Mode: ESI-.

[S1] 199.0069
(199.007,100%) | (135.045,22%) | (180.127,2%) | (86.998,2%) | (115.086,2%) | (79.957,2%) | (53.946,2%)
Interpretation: Likely formula C8H8O4S ([M-H]-, ion C8H7O4S-). Confidence 0.81. Observed at 3.3 min.
Peak assignments: 199.007 = C8H7O4S- precursor; 135.045 = C8H7O2- (loss of O2S)
Chance of each structure for C8H8O4S [M-H]-: 4-acetylbenzenesulfonic acid, CC(=O)c1ccc(S(=O)(=O)O)cc1 (0.22); 4-formyl-3-methylbenzenesulfonic acid, Cc1cc(S(=O)(=O)O)ccc1C=O (0.04); something else (0.74)

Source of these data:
Species: Mus musculus
Mass spectrometer: Thermo Exactive Plus Orbitrap
Study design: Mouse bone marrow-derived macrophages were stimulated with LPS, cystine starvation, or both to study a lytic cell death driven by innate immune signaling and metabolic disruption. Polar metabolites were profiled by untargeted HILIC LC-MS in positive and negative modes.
Treatment: cystine starvation
Method: HILIC, negative mode
Genotype: wild type
Time: 9 h
Material: bone marrow-derived macrophages
Data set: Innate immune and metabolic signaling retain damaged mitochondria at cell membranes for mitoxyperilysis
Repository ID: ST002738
